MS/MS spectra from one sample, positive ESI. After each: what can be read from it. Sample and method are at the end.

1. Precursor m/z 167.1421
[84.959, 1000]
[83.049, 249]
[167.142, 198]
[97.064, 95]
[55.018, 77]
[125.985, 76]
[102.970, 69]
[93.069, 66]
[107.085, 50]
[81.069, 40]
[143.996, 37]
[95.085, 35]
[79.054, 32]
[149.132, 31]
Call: Composition C11H19O+; not identified further. Much of the strong signal is not assigned to this ion. Elutes at 9.0 min.

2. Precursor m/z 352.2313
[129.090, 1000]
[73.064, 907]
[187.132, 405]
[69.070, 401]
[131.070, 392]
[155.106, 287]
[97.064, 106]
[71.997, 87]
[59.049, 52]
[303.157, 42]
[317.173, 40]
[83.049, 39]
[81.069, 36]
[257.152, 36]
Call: Likely formula C16H30O7 ([M+NH4]+, ion C16H34NO7+). Confidence 0.90. Elutes at 8.8 min.
Peak formulas, by exact mass: 187.132: C10H19O3+ (C6H15NO4 lost); 155.106: C9H15O2+ (C7H19NO5 lost); 131.070: C6H11O3+; 129.090: C7H13O2+; 97.064: C6H9O+; 73.064: C4H9O+; 69.070: C5H9+; 59.049: C3H7O+

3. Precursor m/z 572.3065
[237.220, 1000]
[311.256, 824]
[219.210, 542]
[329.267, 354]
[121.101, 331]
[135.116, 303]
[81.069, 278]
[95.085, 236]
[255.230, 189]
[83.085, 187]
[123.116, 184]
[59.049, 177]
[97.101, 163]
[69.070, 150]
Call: Likely the lipid SQMG 16:1 (C25H46O11S, [M+NH4]+). Confidence 0.78. Elutes at 9.3 min.
Peak formulas, by exact mass: 329.267: C19H37O4+; 311.256: C19H35O3+; 255.230: C16H31O2+; 237.220: C16H29O+; 219.210: C16H27+; 135.116: C10H15+; 123.116: C9H15+; 121.101: C9H13+; 97.101: C7H13+; 95.085: C7H11+; 83.085: C6H11+; 81.069: C6H9+; 69.070: C5H9+; 59.049: C3H7O+

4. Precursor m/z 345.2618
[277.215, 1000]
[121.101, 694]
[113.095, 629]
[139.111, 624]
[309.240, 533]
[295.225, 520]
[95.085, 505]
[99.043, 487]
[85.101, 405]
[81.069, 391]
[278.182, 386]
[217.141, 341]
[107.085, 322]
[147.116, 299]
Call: Tentatively the lipid FA 18:1;O3 methyl ester (C19H36O5, [M+H]+). Confidence 0.52. Elutes at 8.9 min.
Peak formulas, by exact mass: 309.240: C19H33O3+ (2 H2O lost); 295.225: C18H31O3+ (CH6O2 lost); 277.215: C18H29O2+ (CH8O3 lost); 217.141: C11H21O4+ (C8H16O lost); 147.116: C11H15+ (C8H22O5 lost); 139.111: C9H15O+; 121.101: C9H13+; 113.095: C7H13O+; 107.085: C8H11+; 99.043: C5H7O2+; 95.085: C7H11+; 85.101: C6H13+; 81.069: C6H9+

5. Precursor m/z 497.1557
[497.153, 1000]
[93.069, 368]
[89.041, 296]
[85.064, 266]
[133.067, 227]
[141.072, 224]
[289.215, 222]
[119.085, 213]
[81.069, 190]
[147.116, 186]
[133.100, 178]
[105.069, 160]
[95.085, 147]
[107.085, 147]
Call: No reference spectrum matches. Tentative formulas, best first: C22H29N2O9S+ (93% of fragment height). Low-mass fragments fit 147.116 C11H15+, 133.100 C10H13+, 119.085 C9H11+, 107.085 C8H11+, 105.069 C8H9+, 95.085 C7H11+, 93.069 C7H9+, 85.064 C5H9O+, 81.069 C6H9+. Elutes at 8.9 min.

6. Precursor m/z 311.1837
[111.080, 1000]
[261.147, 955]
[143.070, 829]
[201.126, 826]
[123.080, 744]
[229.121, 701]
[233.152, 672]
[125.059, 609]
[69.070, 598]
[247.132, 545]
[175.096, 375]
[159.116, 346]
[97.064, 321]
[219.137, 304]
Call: Likely formula C17H26O5 ([M+H]+, ion C17H27O5+). Confidence 0.81. Elutes at 9.1 min.
Peak formulas, by exact mass: 261.147: C16H21O3+ (CH6O2 lost); 247.132: C15H19O3+ (C2H8O2 lost); 233.152: C15H21O2+ (C2H6O3 lost); 229.121: C15H17O2+ (C2H10O3 lost); 219.137: C14H19O2+ (C3H8O3 lost); 201.126: C14H17O+ (C3H10O4 lost); 175.096: C8H15O4+ (C9H12O lost); 159.116: C12H15+ (C5H12O5 lost); 143.070: C7H11O3+ (C10H16O2 lost); 125.059: C7H9O2+ (C10H18O3 lost); 123.080: C8H11O+ (C9H16O4 lost); 111.080: C7H11O+; 97.064: C6H9O+; 69.070: C5H9+

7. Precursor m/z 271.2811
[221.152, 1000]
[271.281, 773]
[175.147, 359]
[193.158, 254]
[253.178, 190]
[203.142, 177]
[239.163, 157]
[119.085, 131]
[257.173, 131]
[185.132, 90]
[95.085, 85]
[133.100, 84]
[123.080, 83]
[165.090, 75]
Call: Ion formula probably C17H36NO+. The selected precursor is its M+1 isotope peak. Elutes at 9.2 min.

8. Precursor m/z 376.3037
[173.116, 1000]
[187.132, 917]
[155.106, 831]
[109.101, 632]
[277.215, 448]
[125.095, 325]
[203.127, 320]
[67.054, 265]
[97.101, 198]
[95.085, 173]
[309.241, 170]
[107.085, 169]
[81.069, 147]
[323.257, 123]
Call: Likely formula C20H38O5 ([M+NH4]+, ion C20H42NO5+). Confidence 0.86. Elutes at 9.4 min.
Peak formulas, by exact mass: 323.257: C20H35O3+ (2 H2O + NH3 lost); 309.241: C19H33O3+ (CH9NO2 lost); 277.215: C18H29O2+ (C2H13NO3 lost); 203.127: C10H19O4+ (C10H23NO lost); 187.132: C10H19O3+ (C10H23NO2 lost); 173.116: C9H17O3+; 155.106: C9H15O2+; 125.095: C8H13O+; 109.101: C8H13+; 107.085: C8H11+; 97.101: C7H13+; 95.085: C7H11+; 81.069: C6H9+; 67.054: C5H7+

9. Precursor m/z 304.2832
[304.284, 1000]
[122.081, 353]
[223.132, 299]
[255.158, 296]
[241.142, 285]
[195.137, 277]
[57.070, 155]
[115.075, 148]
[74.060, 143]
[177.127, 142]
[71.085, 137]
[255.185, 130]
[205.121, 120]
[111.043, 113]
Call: Ion formula probably C17H38NO3+. Elutes at 8.8 min.

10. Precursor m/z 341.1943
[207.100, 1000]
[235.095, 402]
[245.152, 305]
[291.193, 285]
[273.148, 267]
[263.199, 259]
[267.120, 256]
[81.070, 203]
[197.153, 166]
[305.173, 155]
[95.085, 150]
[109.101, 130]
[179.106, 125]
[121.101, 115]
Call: Likely formula C18H28O6 ([M+H]+, ion C18H29O6+). Confidence 0.85. Elutes at 9.3 min.
Peak formulas, by exact mass: 305.173: C18H25O4+ (2 H2O lost); 273.148: C17H21O3+ (CH8O3 lost); 263.199: C17H27O2+ (CH2O4 lost); 245.152: C16H21O2+ (C2H8O4 lost); 207.100: C12H15O3+ (C6H14O3 lost); 197.153: C12H21O2+ (C6H8O4 lost); 179.106: C11H15O2+ (C7H14O4 lost); 121.101: C9H13+; 109.101: C8H13+; 95.085: C7H11+; 81.070: C6H9+

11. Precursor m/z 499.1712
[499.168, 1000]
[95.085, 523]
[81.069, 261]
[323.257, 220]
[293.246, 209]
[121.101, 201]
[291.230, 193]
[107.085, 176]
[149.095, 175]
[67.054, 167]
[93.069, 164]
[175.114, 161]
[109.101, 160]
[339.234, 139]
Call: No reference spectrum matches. No formula scored well. Low-mass fragments fit 149.095 C10H13O+, 121.101 C9H13+, 109.101 C8H13+, 107.085 C8H11+, 95.085 C7H11+, 93.069 C7H9+, 81.069 C6H9+, 67.054 C5H7+. Elutes at 9.1 min.

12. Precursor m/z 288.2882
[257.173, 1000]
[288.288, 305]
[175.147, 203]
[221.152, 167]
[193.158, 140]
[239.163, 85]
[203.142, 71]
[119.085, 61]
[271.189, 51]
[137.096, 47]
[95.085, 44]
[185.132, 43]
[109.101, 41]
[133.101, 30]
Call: Likely formula C17H34O2 ([M+NH4]+, ion C17H38NO2+). Much of the strong signal is not assigned to this ion. Elutes at 9.4 min.

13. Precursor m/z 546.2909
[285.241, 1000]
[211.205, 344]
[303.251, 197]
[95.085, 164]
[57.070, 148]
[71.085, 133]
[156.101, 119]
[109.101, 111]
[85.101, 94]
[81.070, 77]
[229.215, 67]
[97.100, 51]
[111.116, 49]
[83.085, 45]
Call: Tentatively the lipid SQMG 14:0 (C23H44O11S, [M+NH4]+). Confidence 0.66. Elutes at 9.1 min.
Peak formulas, by exact mass: 303.251: C17H35O4+; 285.241: C17H33O3+; 229.215: C14H29O2+; 211.205: C14H27O+; 156.101: C8H14NO2+; 111.116: C8H15+; 109.101: C8H13+; 97.100: C7H13+; 95.085: C7H11+; 85.101: C6H13+; 83.085: C6H11+; 81.070: C6H9+; 71.085: C5H11+; 57.070: C4H9+

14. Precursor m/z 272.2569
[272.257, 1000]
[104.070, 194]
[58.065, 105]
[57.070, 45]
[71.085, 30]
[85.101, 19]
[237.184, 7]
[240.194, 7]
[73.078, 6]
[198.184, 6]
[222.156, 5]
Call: [M+H]+ of C16H33NO2; probably 2-(Dodecyldimethylammonio)acetate, CCCCCCCCCCCC[N+](C)(C)CC(=O)[O-] or a near isomer. Confidence 0.82. Elutes at 8.9 min.
Structure candidates for C16H33NO2 [M+H]+, most likely first: 2-(Dodecyldimethylammonio)acetate, CCCCCCCCCCCC[N+](C)(C)CC(=O)[O-] (82%); other (18%)
Peak formulas, by exact mass: 272.257: C16H34NO2+ precursor; 104.070: C4H10NO2+ (C12H24 lost); 85.101: C6H13+ (C10H21NO2 lost); 71.085: C5H11+; 58.065: C3H8N+; 57.070: C4H9+

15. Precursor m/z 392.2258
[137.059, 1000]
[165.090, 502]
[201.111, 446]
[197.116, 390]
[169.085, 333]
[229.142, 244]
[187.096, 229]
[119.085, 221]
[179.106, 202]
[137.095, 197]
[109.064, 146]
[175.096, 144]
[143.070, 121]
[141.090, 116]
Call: Likely formula C18H30O8 ([M+NH4]+, ion C18H34NO8+). Confidence 0.87. Elutes at 8.8 min.
Peak formulas, by exact mass: 229.142: C12H21O4+ (C6H13NO4 lost); 201.111: C10H17O4+ (C8H17NO4 lost); 197.116: C11H17O3+ (C7H17NO5 lost); 187.096: C9H15O4+; 179.106: C11H15O2+; 175.096: C8H15O4+; 169.085: C9H13O3+; 165.090: C10H13O2+; 143.070: C7H11O3+; 141.090: C8H13O2+; 137.095: C9H13O+; 137.059: C8H9O2+; 119.085: C9H11+; 109.064: C7H9O+

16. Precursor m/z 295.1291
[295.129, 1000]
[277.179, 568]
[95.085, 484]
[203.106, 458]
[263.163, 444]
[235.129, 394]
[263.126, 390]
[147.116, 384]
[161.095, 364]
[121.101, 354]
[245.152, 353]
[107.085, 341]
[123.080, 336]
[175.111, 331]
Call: Likely formula C14H24O4 ([M+K]+, ion C14H24KO4+). Another ion of the same compound would help confirm this. Confidence 0.87. Elutes at 8.9 min.
Peak formulas, by exact mass: 295.129: C14H24KO4+ precursor; 175.111: C12H15O+ (C2H9KO3 lost); 161.095: C11H13O+ (C3H11KO3 lost); 147.116: C11H15+ (C3H9KO4 lost); 123.080: C8H11O+ (C6H13KO3 lost); 121.101: C9H13+ (C5H11KO4 lost); 107.085: C8H11+ (C6H13KO4 lost); 95.085: C7H11+

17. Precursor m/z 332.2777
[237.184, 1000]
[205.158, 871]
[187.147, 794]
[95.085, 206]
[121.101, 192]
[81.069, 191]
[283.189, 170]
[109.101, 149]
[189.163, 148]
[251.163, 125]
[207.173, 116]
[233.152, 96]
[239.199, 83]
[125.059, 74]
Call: Likely formula C18H34O4 ([M+NH4]+, ion C18H38NO4+). Much of the strong signal is not assigned to this ion. Elutes at 9.4 min.

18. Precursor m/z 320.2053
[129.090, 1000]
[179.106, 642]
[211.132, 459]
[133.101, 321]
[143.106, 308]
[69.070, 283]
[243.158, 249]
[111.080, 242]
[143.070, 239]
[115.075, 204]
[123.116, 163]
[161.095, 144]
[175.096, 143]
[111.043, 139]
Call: Likely formula C15H26O6 ([M+NH4]+, ion C15H30NO6+). Confidence 0.87. Elutes at 8.8 min.
Peak formulas, by exact mass: 243.158: C13H23O4+ (C2H7NO2 lost); 211.132: C12H19O3+ (C3H11NO3 lost); 175.096: C8H15O4+ (C7H15NO2 lost); 161.095: C11H13O+ (C4H17NO5 lost); 143.106: C8H15O2+ (C7H15NO4 lost); 143.070: C7H11O3+ (C8H19NO3 lost); 133.101: C10H13+ (C5H17NO6 lost); 129.090: C7H13O2+ (C8H17NO4 lost); 123.116: C9H15+ (C6H15NO6 lost); 115.075: C6H11O2+; 111.080: C7H11O+; 111.043: C6H7O2+; 69.070: C5H9+

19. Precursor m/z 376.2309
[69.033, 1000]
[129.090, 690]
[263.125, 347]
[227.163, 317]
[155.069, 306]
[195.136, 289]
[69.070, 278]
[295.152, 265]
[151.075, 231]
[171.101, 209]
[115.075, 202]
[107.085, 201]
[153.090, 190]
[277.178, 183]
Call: Likely formula C18H30O7 ([M+NH4]+, ion C18H34NO7+). Confidence 0.86. Elutes at 8.8 min.
Peak formulas, by exact mass: 295.152: C16H23O5+ (C2H11NO2 lost); 277.178: C17H25O3+ (CH9NO4 lost); 263.125: C15H19O4+ (C3H15NO3 lost); 227.163: C13H23O3+ (C5H11NO4 lost); 195.136: C12H19O2+ (C6H15NO5 lost); 171.101: C9H15O3+; 155.069: C8H11O3+; 153.090: C9H13O2+; 151.075: C9H11O2+; 129.090: C7H13O2+; 115.075: C6H11O2+; 107.085: C8H11+; 69.070: C5H9+; 69.033: C4H5O+

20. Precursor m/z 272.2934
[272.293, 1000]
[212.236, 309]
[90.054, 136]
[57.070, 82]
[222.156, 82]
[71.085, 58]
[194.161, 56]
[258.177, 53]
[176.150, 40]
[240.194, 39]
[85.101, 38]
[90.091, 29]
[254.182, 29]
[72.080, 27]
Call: Likely formula C17H37NO ([M+H]+, ion C17H38NO+). Confidence 0.77. Elutes at 9.4 min.
Peak formulas, by exact mass: 272.293: C17H38NO+ precursor; 212.236: C14H30N+ (C3H8O lost); 90.091: C4H12NO+ (C13H26 lost); 85.101: C6H13+ (C11H25NO lost); 72.080: C4H10N+; 71.085: C5H11+; 57.070: C4H9+

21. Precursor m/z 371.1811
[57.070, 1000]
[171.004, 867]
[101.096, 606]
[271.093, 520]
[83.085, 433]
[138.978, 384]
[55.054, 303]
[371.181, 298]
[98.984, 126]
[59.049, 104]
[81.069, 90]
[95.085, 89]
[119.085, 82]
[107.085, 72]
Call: Likely formula C15H31O8P ([M+H]+, ion C15H32O8P+). Confidence 0.82. Elutes at 9.0 min.
Structure candidates for C15H31O8P [M+H]+, most likely first: CCCCOCCOP(=O)(OCCOCCCC)OCC(=O)OC (in silico) (13%); other (87%)
Peak formulas, by exact mass: 371.181: C15H32O8P+ precursor; 271.093: C9H20O7P+ (C6H12O lost); 171.004: C3H8O6P+; 138.978: C2H4O5P+; 119.085: C9H11+; 107.085: C8H11+; 101.096: C6H13O+; 98.984: H4O4P+; 95.085: C7H11+; 83.085: C6H11+; 81.069: C6H9+; 59.049: C3H7O+; 57.070: C4H9+; 55.054: C4H7+

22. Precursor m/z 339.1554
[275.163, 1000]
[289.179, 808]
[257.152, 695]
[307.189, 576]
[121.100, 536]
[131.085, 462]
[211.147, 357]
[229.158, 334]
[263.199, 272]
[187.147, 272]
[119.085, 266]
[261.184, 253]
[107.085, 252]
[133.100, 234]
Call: Likely formula C16H28O5 ([M+K]+, ion C16H28KO5+). Another ion of the same compound would help confirm this. Confidence 0.77. Elutes at 9.2 min.
Peak formulas, by exact mass: 229.158: C16H21O+ (H7KO4 lost); 187.147: C14H19+ (C2H9KO5 lost); 133.100: C10H13+; 131.085: C10H11+; 121.100: C9H13+; 119.085: C9H11+; 107.085: C8H11+

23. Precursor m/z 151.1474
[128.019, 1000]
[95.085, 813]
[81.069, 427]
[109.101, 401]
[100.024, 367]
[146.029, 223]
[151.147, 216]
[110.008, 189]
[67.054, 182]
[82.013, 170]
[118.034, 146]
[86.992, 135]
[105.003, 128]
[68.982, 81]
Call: Composition C11H19+; not identified further. Elutes at 9.3 min.

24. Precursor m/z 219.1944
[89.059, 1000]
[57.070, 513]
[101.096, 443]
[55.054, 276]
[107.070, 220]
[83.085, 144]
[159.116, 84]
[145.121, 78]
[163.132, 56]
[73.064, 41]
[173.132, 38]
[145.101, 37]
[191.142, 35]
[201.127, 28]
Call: Likely 1-[2-(2-butoxyethoxy)ethoxy]butane, CCCCOCCOCCOCCCC (C12H26O3, [M+H]+). Confidence 0.71. Elutes at 9.3 min.
Structure candidates for C12H26O3 [M+H]+, most likely first: 1-[2-(2-butoxyethoxy)ethoxy]butane, CCCCOCCOCCOCCCC (71%); other (29%)
Peak formulas, by exact mass: 163.132: C8H19O3+ (C4H8 lost); 145.121: C8H17O2+ (C4H10O lost); 107.070: C4H11O3+ (C8H16 lost); 101.096: C6H13O+ (C6H14O2 lost); 83.085: C6H11+ (C6H16O3 lost); 73.064: C4H9O+ (C8H18O2 lost); 57.070: C4H9+ (C8H18O3 lost); 55.054: C4H7+ (C8H20O3 lost)

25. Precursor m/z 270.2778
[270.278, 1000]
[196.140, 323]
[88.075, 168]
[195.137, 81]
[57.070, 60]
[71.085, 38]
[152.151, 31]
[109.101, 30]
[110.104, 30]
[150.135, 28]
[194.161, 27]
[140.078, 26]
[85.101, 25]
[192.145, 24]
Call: Likely formula C17H35NO ([M+H]+, ion C17H36NO+). Elutes at 9.2 min.

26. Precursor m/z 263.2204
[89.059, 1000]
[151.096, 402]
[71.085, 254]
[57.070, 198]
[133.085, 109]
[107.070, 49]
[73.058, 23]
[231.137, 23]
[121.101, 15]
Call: Tentatively 2-[2-(2-octoxyethoxy)ethoxy]ethanol, CCCCCCCCOCCOCCOCCO (C14H30O4, [M+H]+). Confidence 0.70. Elutes at 9.0 min.
Structure candidates for C14H30O4 [M+H]+, most likely first: 2-[2-(2-octoxyethoxy)ethoxy]ethanol, CCCCCCCCOCCOCCOCCO (70%); 2-[2-[2-(2-ethylhexoxy)ethoxy]ethoxy]ethanol, CCCCC(CC)COCCOCCOCCO (4%); other (26%)
Peak formulas, by exact mass: 151.096: C6H15O4+ (C8H16 lost); 107.070: C4H11O3+ (C10H20O lost); 71.085: C5H11+ (C9H20O4 lost); 57.070: C4H9+

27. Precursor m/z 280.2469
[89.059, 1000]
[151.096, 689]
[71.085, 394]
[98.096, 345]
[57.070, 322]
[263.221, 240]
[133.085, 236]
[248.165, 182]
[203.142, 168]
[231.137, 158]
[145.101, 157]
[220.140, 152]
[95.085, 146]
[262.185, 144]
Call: Composition C14H34NO4+; not identified further. This scan alone may not settle the call. Confidence 0.96. Elutes at 9.1 min.
Peak formulas, by exact mass: 263.221: C14H31O4+ (NH3 lost); 151.096: C6H15O4+ (C8H19N lost); 95.085: C7H11+ (C7H23NO4 lost); 71.085: C5H11+; 57.070: C4H9+

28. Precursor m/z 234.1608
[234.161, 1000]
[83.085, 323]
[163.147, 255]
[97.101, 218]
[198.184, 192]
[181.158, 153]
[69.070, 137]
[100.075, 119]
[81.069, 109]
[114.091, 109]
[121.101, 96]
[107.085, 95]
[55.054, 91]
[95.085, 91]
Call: [M+H]+ of C12H24ClNO; a weak lead is 12-chlorododecanamide, NC(=O)CCCCCCCCCCCCl or something close to it. Confidence 0.66. Elutes at 9.3 min.
Structure candidates for C12H24ClNO [M+H]+, most likely first: 12-chlorododecanamide, NC(=O)CCCCCCCCCCCCl (66%); other (34%)
Peak formulas, by exact mass: 234.161: C12H25ClNO+ precursor; 198.184: C12H24NO+ (HCl lost); 121.101: C9H13+ (C3H12ClNO lost); 114.091: C6H12NO+ (C6H13Cl lost); 107.085: C8H11+ (C4H14ClNO lost); 100.075: C5H10NO+ (C7H15Cl lost); 97.101: C7H13+ (C5H12ClNO lost); 95.085: C7H11+ (C5H14ClNO lost); 83.085: C6H11+ (C6H14ClNO lost); 81.069: C6H9+ (C6H16ClNO lost); 69.070: C5H9+ (C7H16ClNO lost); 55.054: C4H7+ (C8H18ClNO lost)

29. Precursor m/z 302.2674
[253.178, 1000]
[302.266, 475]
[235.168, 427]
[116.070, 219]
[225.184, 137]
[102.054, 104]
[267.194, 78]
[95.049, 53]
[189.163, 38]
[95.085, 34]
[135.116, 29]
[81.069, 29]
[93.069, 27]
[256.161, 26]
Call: Ion formula probably C17H36NO3+. Much of the strong signal is not assigned to this ion. Elutes at 9.2 min.

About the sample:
Listed for the study as a whole: environmental samples, Synechococcus
Mass spectrometer: Q Exactive Plus
Preparation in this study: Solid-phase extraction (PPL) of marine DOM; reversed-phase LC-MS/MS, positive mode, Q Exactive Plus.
Method: positive mode MS2, Q Exactive Plus
Material: marine dissolved organic matter mixed with algal extract
Project: DOM Inter-Laboratory-LCMS-2021-Lab030
